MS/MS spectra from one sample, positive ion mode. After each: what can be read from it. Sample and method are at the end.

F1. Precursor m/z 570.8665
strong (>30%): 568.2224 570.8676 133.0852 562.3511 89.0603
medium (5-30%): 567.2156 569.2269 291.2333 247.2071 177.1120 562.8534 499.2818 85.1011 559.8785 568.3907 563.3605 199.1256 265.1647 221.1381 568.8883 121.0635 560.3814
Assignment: Small ions: 89.0603 C4H9O2+, 85.1011 C6H13+. Formula: undetermined. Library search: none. It comes off at 372 s.

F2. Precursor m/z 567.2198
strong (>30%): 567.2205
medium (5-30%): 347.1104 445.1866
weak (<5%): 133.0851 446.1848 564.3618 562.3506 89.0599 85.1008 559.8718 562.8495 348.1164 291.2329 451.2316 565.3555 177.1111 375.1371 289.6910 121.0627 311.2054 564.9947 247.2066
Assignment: Tentatively 10-Deacetylbaccatin III, CC(=O)OC12COC1CC(O)C1(C)C(=O)C(O)C3=C(C)C(O)CC(O)(C(OC(=O)c4ccccc4)C21)C3(C)C or a related isomer (C29H36O10, [M+Na]+). Estimated probability 0.59. It comes off at 373 s.
Structure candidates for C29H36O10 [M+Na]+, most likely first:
- 10-Deacetylbaccatin III, CC(=O)OC12COC1CC(O)C1(C)C(=O)C(O)C3=C(C)C(O)CC(O)(C(OC(=O)c4ccccc4)C21)C3(C)C 0.50
- CC(=O)OC1C(=O)C2(C)C(O)CC3OCC3(O)C2C(OC(=O)c2ccccc2)C2(O)CC(O)C(C)=C1C2(C)C 0.04
- CC(=O)OC1(C2C(C)=C(O)C(=O)C3=C(C)C(O)CC(O)(C2OC(=O)c2ccccc2)C3(C)C)COC1CCO 0.04
- Tasumatrol I(rel), CC(=O)OCC1(O)C(O)CC(O)C2(C)C1C(OC(=O)c1ccccc1)C13CCC(C)=C1C2(O)C(=O)OC3(C)C 0.03
- none of these 0.39
Peak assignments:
- 567.2205 precursor
- 445.1866 C24H29O8+ (loss of C5H7NaO2)
- 177.1111 C8H17O4+
- 133.0851 C6H13O3+
- 121.0627 C6H10NaO+
- 89.0599 C4H9O2+
- 85.1008 C6H13+

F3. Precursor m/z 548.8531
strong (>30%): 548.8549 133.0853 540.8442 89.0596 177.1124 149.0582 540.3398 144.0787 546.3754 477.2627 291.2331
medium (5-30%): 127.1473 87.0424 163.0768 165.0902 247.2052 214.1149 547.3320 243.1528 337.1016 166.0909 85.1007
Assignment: Small ions: 127.1473 C9H19+, 89.0596 C4H9O2+, 85.1007 C6H13+. Formula: undetermined. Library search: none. It comes off at 373 s.

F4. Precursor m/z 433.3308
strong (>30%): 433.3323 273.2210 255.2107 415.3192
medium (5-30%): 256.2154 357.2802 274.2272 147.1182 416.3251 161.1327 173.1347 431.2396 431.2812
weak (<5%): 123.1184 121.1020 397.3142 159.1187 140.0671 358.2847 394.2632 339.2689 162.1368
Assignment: Ion formula C27H45O4+; adduct and structure open. A better scan would help confirm this. Estimated probability 0.97. It comes off at 376 s.
Structure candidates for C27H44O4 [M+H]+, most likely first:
- CC1COC(C2(O)OC3CC4C5CCC6CC(O)CCC6(C)C5CCC4(C)C3C2C)C1 0.13
- CC1COC2(OC3CC4C5CCC6CC(O)CCC6(C)C5CCC4(C)C3C2C)C1CO 0.10
- Barbourgenin, CC1C2C(CC3C4CCC5CC(O)CCC5(C)C4CCC32C)OC12CCC(CO)CO2 0.04
- CC1COC2(OC3CC4C5CCC6CC(O)CCC6(C)C5CCC4(C)C3C2C)C(O)C1 0.04
- none of these 0.69
Peak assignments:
- 433.3323 precursor
- 415.3192 C27H43O3+ (loss of H2O)
- 339.2689 C24H35O+ (loss of C3H10O3)
- 273.2210 C19H29O+ (loss of C8H16O3)
- 255.2107 C19H27+ (loss of C8H18O4)
- 161.1327 C12H17+

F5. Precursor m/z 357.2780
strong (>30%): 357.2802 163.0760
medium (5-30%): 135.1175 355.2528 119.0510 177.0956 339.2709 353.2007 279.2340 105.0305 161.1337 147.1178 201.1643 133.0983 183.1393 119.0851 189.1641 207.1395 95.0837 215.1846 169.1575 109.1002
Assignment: Tentative composition C24H37O2+. It comes off at 377 s.

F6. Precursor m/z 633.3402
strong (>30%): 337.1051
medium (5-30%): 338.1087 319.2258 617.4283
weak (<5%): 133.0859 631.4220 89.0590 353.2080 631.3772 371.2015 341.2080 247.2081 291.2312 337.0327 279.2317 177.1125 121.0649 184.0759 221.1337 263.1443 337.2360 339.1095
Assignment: Tentative composition C36H50NaO8+. Estimated probability 0.67. It comes off at 378 s.
Peak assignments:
- 319.2258 C20H31O3+

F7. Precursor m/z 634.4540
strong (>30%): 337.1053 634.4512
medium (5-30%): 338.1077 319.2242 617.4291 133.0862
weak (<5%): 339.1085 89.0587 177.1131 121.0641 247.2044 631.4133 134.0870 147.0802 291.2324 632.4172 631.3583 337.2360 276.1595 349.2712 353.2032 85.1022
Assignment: Tentative composition C33H64NO10+. A better scan would help confirm this. It comes off at 379 s.

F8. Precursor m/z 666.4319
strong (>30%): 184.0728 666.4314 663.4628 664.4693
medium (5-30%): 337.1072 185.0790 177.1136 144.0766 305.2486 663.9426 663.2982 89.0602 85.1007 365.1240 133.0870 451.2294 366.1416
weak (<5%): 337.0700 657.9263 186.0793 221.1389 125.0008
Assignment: Ion formula C33H65NO10P+; adduct and structure open. A better scan would help confirm this. It comes off at 379 s.

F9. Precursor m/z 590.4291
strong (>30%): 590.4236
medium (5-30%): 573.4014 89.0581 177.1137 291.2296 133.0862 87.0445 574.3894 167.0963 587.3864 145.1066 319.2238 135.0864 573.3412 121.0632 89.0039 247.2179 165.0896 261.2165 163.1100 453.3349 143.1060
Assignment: Tentative composition C31H60NO9+. A better scan would help confirm this. It comes off at 380 s.

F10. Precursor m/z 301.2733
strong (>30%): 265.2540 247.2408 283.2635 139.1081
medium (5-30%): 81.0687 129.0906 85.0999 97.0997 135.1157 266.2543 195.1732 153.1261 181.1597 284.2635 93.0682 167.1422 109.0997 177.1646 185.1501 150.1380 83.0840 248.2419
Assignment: Ion formula C18H37O3+; adduct and structure open. A better scan would help confirm this. It comes off at 382 s.

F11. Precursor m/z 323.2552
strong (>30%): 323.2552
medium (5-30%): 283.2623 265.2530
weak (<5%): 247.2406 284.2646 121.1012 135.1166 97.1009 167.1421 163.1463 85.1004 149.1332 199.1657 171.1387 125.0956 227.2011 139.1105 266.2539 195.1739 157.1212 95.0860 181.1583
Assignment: Tentative composition C18H36NaO3+. Estimated probability 0.85. It comes off at 382 s.
Peak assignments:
- 323.2552 precursor
- 283.2623 C18H35O2+ (loss of HNaO)
- 265.2530 C18H33O+ (loss of H3NaO2)
- 247.2406 C18H31+ (loss of H5NaO3)
- 227.2011 C14H27O2+ (loss of C4H9NaO)
- 195.1739 C13H23O+ (loss of C5H13NaO2)
- 181.1583 C12H21O+ (loss of C6H15NaO2)
- 167.1421 C11H19O+ (loss of C7H17NaO2)
- 157.1212 C9H17O2+ (loss of C9H19NaO)
- 139.1105 C9H15O+ (loss of C9H21NaO2)
- 135.1166 C10H15+ (loss of C8H21NaO3)
- 125.0956 C8H13O+ (loss of C10H23NaO2)
- 121.1012 C9H13+
- 97.1009 C7H13+
- 95.0860 C7H11+
- 85.1004 C6H13+

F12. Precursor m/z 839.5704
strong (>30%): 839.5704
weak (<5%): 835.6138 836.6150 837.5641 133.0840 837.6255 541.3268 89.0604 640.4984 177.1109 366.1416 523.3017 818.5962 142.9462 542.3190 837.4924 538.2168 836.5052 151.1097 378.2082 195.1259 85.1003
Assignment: Tentative composition C41H84NaO15+. This ion alone may not settle the call. It comes off at 386 s.

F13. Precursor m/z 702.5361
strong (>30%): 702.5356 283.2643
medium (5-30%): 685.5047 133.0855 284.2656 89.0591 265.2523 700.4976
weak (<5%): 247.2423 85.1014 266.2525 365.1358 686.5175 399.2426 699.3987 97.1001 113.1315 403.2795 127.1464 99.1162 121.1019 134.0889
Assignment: Tentative composition C35H76NO12+. It comes off at 386 s.

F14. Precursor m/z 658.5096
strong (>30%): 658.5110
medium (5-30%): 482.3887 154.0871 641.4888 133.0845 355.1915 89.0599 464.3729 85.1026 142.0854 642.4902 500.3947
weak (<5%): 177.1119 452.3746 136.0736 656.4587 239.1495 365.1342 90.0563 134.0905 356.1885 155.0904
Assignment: Tentative composition C33H72NO11+. A better scan would help confirm this. It comes off at 387 s.

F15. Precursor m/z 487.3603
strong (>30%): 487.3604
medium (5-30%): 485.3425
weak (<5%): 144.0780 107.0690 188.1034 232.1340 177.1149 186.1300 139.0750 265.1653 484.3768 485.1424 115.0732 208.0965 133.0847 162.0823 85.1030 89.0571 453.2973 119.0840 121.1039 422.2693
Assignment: Tentative composition C25H52NaO7+. This ion alone may not settle the call. It comes off at 387 s.

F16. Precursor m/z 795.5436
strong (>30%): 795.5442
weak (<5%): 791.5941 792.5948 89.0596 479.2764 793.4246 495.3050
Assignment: Ion formula C39H80NaO14+; adduct and structure open. This ion alone may not settle the call. It comes off at 388 s.

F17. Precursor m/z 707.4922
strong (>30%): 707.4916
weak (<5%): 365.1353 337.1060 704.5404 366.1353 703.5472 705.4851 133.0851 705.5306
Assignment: Tentative composition C35H72NaO12+. This ion alone may not settle the call. It comes off at 390 s.

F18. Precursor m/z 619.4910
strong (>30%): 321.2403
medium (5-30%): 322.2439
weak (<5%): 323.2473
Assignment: Tentative composition C36H68NaO6+. Estimated probability 0.82. It comes off at 393 s.

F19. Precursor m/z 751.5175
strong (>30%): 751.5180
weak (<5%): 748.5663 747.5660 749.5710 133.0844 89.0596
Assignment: Ion formula C37H76NaO13+; adduct and structure open. This ion alone may not settle the call. It comes off at 394 s.

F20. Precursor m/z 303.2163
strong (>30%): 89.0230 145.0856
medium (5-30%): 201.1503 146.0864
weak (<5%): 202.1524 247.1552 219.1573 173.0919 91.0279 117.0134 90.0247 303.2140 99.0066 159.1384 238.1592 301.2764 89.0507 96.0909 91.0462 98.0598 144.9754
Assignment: C16H31O5+; most likely C16H30O5 as [M+H]+. No structure assigned. Likely class: Fatty Acyls. A better scan would help confirm this. Estimated probability 0.92. It comes off at 396 s.
Structure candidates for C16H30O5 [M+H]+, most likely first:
- dibutyl 2-butoxybutanedioate, CCCCOC(=O)CC(OCCCC)C(=O)OCCCC 0.45
- bis(2-methylpropyl) 2-(2-methylpropoxy)butanedioate, CC(C)COC(=O)CC(OCC(C)C)C(=O)OCC(C)C 0.13
- none of these 0.42
Peak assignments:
- 303.2140 precursor
- 145.0856 C7H13O3+ (loss of C9H18O2)
- 89.0230 C3H5O3+

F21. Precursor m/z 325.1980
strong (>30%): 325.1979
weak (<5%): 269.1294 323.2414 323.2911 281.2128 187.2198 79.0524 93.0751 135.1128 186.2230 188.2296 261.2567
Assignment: Ion formula C16H30NaO5+; adduct and structure open. This ion alone may not settle the call. It comes off at 397 s.

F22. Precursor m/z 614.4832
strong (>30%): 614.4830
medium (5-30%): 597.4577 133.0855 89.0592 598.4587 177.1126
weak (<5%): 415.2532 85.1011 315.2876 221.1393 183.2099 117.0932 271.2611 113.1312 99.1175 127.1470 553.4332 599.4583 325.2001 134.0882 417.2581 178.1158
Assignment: Tentatively CCCCCCCCCCCCCOCCOCCOCCOCCOCCOCCOCCOCCOCCO or a related isomer (C31H64O10, [M+NH4]+). Likely class: Organooxygen compounds. Estimated probability 0.51. It comes off at 397 s.
Structure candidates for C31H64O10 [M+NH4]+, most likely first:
- CCCCCCCCCCCCCOCCOCCOCCOCCOCCOCCOCCOCCOCCO 0.37
- CC(C)CCCCCCCCCCOCCOCCOCCOCCOCCOCCOCCOCCOCCO 0.06
- CCCCCCCCCCC(C)COCCOCCOCCOCCOCCOCCOCCOCCOCCO 0.04
- none of these 0.53
Peak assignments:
- 614.4830 precursor
- 597.4577 C31H65O10+ (loss of NH3)
- 415.2532 C18H39O10+ (loss of C13H29N)
- 325.2001 C18H29O5+
- 315.2876 C19H39O3+
- 271.2611 C17H35O2+
- 221.1393 C13H19NO2+•
- 183.2099 C13H27+
- 177.1126 C8H17O4+
- 133.0855 C6H13O3+
- 127.1470 C9H19+
- 113.1312 C8H17+
- 99.1175 C7H15+
- 89.0592 C4H9O2+
- 85.1011 C6H13+

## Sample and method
Species: Homo sapiens
MS platform: maXis
Preparation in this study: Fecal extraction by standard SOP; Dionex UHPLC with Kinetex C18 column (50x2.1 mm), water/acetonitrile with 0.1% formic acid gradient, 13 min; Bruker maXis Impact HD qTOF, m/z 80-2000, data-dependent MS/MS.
Material: feces
Study: Danone fermentation study
